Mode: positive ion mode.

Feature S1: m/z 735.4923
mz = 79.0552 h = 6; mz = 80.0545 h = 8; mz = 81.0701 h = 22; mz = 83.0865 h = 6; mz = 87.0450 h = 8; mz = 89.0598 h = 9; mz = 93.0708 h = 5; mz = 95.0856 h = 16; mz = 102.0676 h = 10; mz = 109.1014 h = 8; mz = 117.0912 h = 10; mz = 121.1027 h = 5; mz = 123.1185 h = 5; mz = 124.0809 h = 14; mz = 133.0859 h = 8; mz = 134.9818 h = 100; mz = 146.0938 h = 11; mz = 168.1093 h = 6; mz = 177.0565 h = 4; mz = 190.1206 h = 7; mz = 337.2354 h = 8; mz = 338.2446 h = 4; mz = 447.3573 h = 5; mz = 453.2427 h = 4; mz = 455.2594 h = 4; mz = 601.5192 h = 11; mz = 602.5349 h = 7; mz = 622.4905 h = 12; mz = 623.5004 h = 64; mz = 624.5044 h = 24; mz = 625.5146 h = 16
Best ion formula, uncertain: C40H73NaO8P+. Another ion of the same compound would help confirm this. Observed at 412 s.
Annotated peaks: 79.0552 C6H7+; 81.0701 C6H9+; 83.0865 C6H11+; 87.0450 C4H7O2+; 93.0708 C7H9+; 95.0856 C7H11+; 109.1014 C8H13+; 117.0912 C6H13O2+; 134.9818 CH5NaO4P+; 337.2354 C18H34NaO4+

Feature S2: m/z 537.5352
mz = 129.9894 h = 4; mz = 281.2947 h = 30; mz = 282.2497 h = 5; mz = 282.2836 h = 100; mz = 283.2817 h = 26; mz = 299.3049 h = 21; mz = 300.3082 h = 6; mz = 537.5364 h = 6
Composition C34H69N2O2+; not identified further. A better scan would help confirm this. Much of the strong signal is not assigned to this ion. Observed at 415 s.

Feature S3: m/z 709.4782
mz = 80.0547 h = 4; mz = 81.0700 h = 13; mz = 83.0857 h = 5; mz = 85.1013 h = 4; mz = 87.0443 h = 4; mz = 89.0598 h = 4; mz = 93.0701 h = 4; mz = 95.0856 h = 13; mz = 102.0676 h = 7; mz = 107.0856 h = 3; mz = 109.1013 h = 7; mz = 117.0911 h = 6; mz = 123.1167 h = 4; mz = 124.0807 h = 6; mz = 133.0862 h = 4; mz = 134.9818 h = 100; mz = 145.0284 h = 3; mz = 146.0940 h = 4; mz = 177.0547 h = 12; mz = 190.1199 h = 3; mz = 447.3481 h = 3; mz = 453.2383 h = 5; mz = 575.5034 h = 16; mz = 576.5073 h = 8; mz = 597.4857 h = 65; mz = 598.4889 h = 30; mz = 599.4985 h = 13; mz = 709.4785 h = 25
[M+Na]+ of C38H71O8P; a weak lead is CCCCCC=CCC=CCCCCCCCCCC(=O)OC(COC(=O)CCCCCCCCCCCCC)COP(=O)(O)OC or something close to it. Observed at 417 s.
Structure candidates for C38H71O8P [M+Na]+, most likely first: CCCCCC=CCC=CCCCCCCCC(=O)OC(COC(=O)CCCCCCCCCCCCCCC)COP(=O)(O)OC (21%); CCCC=CCC=CCCCCCCCC(=O)OC(COC(=O)CCCCCCCCCCCCCCCCC)COP(=O)(O)OC (4%); CCCCCC=CCC=CCCCCCCCCCC(=O)OC(COC(=O)CCCCCCCCCCCCC)COP(=O)(O)OC (3%); CCCCCCC=CCC=CCCCCCCCC(=O)OC(COC(=O)CCCCCCCCCCCCCC)COP(=O)(O)OC (3%); something else (69%)
Annotated peaks: 81.0700 C6H9+; 83.0857 C6H11+; 93.0701 C7H9+; 95.0856 C7H11+; 109.1013 C8H13+; 117.0911 C6H13O2+; 134.9818 CH5NaO4P+; 177.0547 C10H9O3+; 453.2383 C22H39NaO6P+; 709.4785 C38H71NaO8P+ (precursor)

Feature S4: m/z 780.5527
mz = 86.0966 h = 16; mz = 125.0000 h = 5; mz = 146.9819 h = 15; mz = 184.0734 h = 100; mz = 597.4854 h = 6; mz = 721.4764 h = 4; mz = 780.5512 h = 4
Likely the lipid PC 36:5 (C44H78NO8P, [M+H]+). Observed at 417 s.
Annotated peaks: 86.0966 C5H12N+; 125.0000 C2H6O4P+; 184.0734 C5H15NO4P+; 597.4854 C32H70O7P+ (C12H9NO lost); 780.5512 C44H79NO8P+ (precursor)

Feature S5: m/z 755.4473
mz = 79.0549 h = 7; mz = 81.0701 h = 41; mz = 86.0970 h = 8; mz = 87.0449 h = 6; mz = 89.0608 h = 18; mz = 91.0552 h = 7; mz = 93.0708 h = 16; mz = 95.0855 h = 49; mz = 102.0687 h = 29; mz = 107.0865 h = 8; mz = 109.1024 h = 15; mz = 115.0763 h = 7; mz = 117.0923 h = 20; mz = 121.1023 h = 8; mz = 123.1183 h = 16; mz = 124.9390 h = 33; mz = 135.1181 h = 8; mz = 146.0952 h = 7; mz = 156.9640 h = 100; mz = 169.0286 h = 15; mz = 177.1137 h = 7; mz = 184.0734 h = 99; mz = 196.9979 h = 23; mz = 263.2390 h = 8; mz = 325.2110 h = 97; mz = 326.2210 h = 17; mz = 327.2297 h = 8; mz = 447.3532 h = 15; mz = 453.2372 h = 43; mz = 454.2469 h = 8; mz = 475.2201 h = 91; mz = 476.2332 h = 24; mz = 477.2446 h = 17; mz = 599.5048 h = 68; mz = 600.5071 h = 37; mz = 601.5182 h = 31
Fragments with one fitting formula: 95.0855 C7H11+, 86.0970 C5H12N+, 81.0701 C6H9+. Observed at 418 s.

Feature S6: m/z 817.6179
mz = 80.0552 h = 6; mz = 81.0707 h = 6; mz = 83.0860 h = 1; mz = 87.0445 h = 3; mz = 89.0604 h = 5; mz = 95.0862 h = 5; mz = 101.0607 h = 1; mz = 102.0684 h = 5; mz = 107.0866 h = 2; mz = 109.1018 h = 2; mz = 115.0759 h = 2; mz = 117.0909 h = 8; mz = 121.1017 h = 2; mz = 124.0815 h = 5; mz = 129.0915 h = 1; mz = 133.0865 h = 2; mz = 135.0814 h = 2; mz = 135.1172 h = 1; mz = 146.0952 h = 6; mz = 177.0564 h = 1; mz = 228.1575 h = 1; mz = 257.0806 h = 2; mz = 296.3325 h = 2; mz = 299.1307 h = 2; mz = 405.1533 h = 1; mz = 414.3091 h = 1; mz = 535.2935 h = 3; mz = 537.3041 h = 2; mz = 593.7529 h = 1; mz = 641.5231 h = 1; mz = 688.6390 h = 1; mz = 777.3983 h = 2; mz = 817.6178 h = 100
Fragments with one fitting formula: 135.1172 C10H15+, 133.0865 C6H13O3+, 129.0915 C7H13O2+, 121.1017 C9H13+, 117.0909 C6H13O2+, 115.0759 C6H11O2+, 109.1018 C8H13+, 95.0862 C7H11+, 87.0445 C4H7O2+, 83.0860 C6H11+. Observed at 419 s.

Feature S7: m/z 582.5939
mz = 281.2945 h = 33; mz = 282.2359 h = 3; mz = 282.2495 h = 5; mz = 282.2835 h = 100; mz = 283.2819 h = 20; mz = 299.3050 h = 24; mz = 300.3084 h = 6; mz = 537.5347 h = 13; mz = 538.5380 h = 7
Composition C36H76N3O2+; not identified further. Another ion of the same compound would help confirm this. Much of the strong signal is not assigned to this ion. Observed at 420 s.

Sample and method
Organism or sample type: Zea mays with Bacillus subtilis
Mass spectrometer: Q-Exactive
Preparation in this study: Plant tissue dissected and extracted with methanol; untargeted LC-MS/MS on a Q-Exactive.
Material: corn plant tissue
Treatment: Bacillus subtilis inoculation
Extract: methanol
Study: Corn-Bacillus Interaction V
Keywords: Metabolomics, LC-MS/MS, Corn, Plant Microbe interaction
